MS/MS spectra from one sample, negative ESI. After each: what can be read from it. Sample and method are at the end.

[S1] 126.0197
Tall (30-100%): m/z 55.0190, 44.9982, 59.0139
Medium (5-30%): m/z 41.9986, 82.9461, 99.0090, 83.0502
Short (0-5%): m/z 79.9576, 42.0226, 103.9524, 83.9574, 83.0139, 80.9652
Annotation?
Likely formula C5H5NO3 ([M-H]-, ion C5H4NO3-). (p = 0.89) The spectrum may be mixed. RT 130 s. Energy setting: 77.
Annotated peaks: 41.9986 CNO- | 44.9982 CHO2- | 55.0190 C3H3O- | 59.0139 C2H3O2- | 99.0090 C4H3O3-

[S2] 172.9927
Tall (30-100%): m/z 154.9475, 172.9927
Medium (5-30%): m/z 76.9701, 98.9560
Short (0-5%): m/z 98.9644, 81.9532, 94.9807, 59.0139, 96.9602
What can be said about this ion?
Reads as inorganic or metal-containing ion. (p = 0.80) The spectrum may be mixed. RT 134 s. Energy setting: 77.

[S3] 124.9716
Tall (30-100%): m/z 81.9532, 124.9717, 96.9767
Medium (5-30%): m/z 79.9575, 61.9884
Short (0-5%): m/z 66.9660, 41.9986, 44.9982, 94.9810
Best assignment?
Reads as inorganic or metal-containing ion. (p = 0.80). RT 137 s. Energy setting: 77.

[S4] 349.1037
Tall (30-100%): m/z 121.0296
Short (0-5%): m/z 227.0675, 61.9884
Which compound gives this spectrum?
Best ion formula, uncertain: C16H17N2O7-. (p = 0.52). RT 139 s. Energy setting: 77.
Annotated peaks: 121.0296 C7H5O2-

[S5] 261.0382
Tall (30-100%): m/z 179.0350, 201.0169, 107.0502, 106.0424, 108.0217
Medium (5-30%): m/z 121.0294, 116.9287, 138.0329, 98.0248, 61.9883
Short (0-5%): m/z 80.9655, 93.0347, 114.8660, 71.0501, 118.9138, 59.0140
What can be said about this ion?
Losses from the precursor: C2H4O2 to 201.0169. Fragments with one fitting formula: 107.0502 C7H7O-, 98.0248 C4H4NO2-. Formula candidates: C11H8F3O4-, score 0.29. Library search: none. RT 144 s. Energy setting: 77.

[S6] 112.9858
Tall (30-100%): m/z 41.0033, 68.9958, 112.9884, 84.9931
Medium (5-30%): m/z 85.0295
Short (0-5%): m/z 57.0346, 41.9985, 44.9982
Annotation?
Losses from the precursor: CO2 to 68.9958. Fragments with one fitting formula: 41.0033 C2HO-. No confident formula. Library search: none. RT 146 s. Energy setting: 77.

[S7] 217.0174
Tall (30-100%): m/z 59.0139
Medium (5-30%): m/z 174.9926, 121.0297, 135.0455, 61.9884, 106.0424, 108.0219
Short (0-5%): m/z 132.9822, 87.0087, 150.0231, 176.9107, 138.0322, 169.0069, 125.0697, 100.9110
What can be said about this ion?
Formula candidates: C8H9O5S-, score 0.89. If C8H9O5S-: peaks explained: 135.0455 C8H7O2-, 121.0297 C7H5O2-, 87.0087 C3H3O3-, 59.0139 C2H3O2-. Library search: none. RT 148 s. Energy setting: 77.

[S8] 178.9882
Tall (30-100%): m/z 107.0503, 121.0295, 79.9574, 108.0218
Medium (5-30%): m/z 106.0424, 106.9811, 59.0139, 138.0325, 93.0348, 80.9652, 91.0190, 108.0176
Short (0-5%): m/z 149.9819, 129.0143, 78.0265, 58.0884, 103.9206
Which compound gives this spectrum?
Fragments with one fitting formula: 59.0139 C2H3O2-. No confident formula. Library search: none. The spectrum may be mixed. RT 149 s. Energy setting: 77.

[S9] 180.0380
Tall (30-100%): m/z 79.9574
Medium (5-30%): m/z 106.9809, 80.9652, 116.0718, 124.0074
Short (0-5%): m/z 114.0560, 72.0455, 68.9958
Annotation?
Reads as inorganic or metal-containing ion. (p = 0.80) The spectrum may be mixed. RT 151 s. Energy setting: 77.

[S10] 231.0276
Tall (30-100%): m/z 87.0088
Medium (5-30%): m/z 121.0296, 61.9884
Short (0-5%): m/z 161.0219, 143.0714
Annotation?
Best ion formula, uncertain: C6H12ClO7-. This ion alone may not settle the call. (p = 0.76). RT 152 s. Energy setting: 77.
Annotated peaks: 87.0088 C3H3O3-

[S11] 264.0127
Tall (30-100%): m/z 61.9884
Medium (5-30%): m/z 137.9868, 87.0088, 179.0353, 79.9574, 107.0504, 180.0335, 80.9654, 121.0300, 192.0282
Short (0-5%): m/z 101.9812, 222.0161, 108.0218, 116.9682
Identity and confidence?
Fragments with one fitting formula: 87.0088 C3H3O3-. No confident formula. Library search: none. RT 157 s. Energy setting: 77.

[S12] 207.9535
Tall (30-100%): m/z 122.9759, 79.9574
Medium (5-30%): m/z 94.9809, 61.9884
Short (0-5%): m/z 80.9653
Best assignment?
Reads as inorganic or metal-containing ion. (p = 0.80). RT 158 s. Energy setting: 77.

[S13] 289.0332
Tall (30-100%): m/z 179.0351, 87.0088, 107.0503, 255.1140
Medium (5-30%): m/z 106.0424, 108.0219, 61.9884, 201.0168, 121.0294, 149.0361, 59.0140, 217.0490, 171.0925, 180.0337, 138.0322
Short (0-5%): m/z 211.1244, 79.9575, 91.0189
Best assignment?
Fragments with one fitting formula: 107.0503 C7H7O-, 87.0088 C3H3O3-, 59.0140 C2H3O2-. No confident formula. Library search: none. RT 159 s. Energy setting: 77.

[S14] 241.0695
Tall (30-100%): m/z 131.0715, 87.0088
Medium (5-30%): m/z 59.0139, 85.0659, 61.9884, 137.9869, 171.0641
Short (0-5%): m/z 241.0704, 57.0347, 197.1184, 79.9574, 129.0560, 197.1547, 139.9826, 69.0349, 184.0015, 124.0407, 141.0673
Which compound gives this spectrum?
Fragments with one fitting formula: 131.0715 C6H11O3-, 87.0088 C3H3O3-, 85.0659 C5H9O-, 59.0139 C2H3O2-. No confident formula. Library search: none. RT 166 s. Energy setting: 77.

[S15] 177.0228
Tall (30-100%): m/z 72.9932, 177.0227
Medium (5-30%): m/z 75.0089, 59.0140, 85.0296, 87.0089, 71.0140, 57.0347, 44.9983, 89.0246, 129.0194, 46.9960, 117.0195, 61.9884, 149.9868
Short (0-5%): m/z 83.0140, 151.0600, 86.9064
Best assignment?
Likely formula C6H10O4S ([M-H]-, ion C6H9O4S-). (p = 0.85). RT 168 s. Energy setting: 77.
Annotated peaks: 44.9983 CHO2- | 46.9960 CH3S- | 57.0347 C3H5O- | 59.0140 C2H3O2- | 71.0140 C3H3O2- | 72.9932 C2HO3- | 75.0089 C2H3O3- | 83.0140 C4H3O2- | 85.0296 C4H5O2- | 87.0089 C3H3O3- | 89.0246 C3H5O3- | 117.0195 C4H5O4- | 129.0194 C5H5O4- | 177.0227 C6H9O4S- precursor
Structure candidates for C6H10O4S [M-H]-, most likely first: 2,3-dihydroxy-5-methylthio-4-pentenoic acid, CSC=CC(O)C(O)C(=O)O: 15% | CSCC1OC(=O)C(O)C1O (in silico): 3% | 3-hydroxy-5-methylsulfanyloxolane-2-carboxylic acid, CSC1CC(O)C(C(=O)O)O1: 3% | something else: 79%

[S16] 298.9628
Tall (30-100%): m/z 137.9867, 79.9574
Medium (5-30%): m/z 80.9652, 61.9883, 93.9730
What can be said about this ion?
Reads as inorganic or metal-containing ion. (p = 0.80). RT 169 s. Energy setting: 77.

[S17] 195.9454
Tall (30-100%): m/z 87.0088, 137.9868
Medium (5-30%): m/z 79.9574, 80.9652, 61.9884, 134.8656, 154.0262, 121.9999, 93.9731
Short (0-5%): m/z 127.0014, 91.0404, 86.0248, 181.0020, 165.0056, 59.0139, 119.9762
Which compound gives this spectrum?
Probably not a sample metabolite as such: salt cluster ion, C2H4NO4SClNa-. (p = 0.86). RT 174 s. Energy setting: 77.

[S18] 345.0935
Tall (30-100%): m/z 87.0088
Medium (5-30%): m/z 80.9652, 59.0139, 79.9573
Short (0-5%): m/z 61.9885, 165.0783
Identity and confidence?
Fragments with one fitting formula: 87.0088 C3H3O3-, 59.0139 C2H3O2-. No confident formula. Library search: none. RT 180 s. Energy setting: 77.

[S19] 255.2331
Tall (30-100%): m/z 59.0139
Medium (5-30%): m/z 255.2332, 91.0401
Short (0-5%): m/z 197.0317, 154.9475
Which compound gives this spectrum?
Likely formula C16H32O2 ([M-H]-, ion C16H31O2-). (p = 0.74) The spectrum may be mixed. RT 181 s. Energy setting: 77.
Annotated peaks: 59.0139 C2H3O2- | 255.2332 C16H31O2- precursor
Structure candidates for C16H32O2 [M-H]-, most likely first: Tetradecyl acetate, CCCCCCCCCCCCCCOC(C)=O: 30% | something else: 70%

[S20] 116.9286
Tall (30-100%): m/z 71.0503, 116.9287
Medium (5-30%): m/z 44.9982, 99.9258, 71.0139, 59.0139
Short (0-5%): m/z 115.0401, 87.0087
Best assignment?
No confident formula. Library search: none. The spectrum may be mixed. RT 183 s. Energy setting: 77.

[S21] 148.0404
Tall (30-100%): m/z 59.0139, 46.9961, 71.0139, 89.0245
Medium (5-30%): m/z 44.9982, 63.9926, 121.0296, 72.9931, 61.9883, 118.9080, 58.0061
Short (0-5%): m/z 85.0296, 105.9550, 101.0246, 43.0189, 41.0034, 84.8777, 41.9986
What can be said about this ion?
Losses from the precursor: HCN to 121.0296. No confident formula. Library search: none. RT 187 s. Energy setting: 77.

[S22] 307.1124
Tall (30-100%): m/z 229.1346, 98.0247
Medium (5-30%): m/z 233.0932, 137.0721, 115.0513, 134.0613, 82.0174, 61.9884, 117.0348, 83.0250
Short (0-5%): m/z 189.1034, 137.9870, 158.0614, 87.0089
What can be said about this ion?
[M-H]- of C15H20N2O3S, probably benzylpenilloic acid, CC1(C)SC(CNC(=O)Cc2ccccc2)NC1C(=O)O. Likely class: Carboxylic acids and derivatives. (p = 0.78). RT 187 s. Energy setting: 77.
Annotated peaks: 83.0250 C3H3N2O- | 98.0247 C4H4NO2- | 115.0513 C4H7N2O2- | 117.0348 C8H5O- | 134.0613 C8H8NO- | 137.0721 C7H9N2O- | 189.1034 C11H13N2O- | 229.1346 C14H17N2O- | 233.0932 C12H13N2O3-
Structure candidates for C15H20N2O3S [M-H]-, most likely first: benzylpenilloic acid, CC1(C)SC(CNC(=O)Cc2ccccc2)NC1C(=O)O: 78% | something else: 22%

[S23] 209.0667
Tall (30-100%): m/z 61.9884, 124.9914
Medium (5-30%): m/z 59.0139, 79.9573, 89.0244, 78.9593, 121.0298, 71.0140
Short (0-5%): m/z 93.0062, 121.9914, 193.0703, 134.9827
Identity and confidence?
Best ion formula, uncertain: C7H13O7-. Some main peaks are unassigned, so the spectrum may be mixed. RT 188 s. Energy setting: 77.

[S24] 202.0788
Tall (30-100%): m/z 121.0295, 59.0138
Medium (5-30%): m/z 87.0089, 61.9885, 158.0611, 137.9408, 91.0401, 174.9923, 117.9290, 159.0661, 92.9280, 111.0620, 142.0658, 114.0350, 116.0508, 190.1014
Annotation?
No confident formula. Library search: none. RT 191 s. Energy setting: 77.

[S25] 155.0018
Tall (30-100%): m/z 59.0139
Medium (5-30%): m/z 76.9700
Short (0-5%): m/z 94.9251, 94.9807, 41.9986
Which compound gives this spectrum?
Best ion formula, uncertain: C3H7O5S-. This spectrum alone may not be enough to confirm it. (p = 0.84). RT 192 s. Energy setting: 77.
Annotated peaks: 59.0139 C2H3O2- | 76.9700 CHO2S-
Structure candidates for C3H8O5S [M-H]-, most likely first: LLQ, O=S(=O)(O)CC(O)CO: 45% | 2,2-dihydroxypropane-1-sulfonic acid, CC(O)(O)CS(=O)(=O)O: 3% | something else: 52%

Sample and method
Sample origin: Mus musculus
Instrument: Thermo orbitrap exploris 240
Material: differentiated brown adipocytes
Treatment: unlabeled BCAA
Genotype: control (empty vector)
This injection: chromatography: HILIC; ACQUITY UPLC BEH Amide (100 × 2.1mm, 1.7um)
Project: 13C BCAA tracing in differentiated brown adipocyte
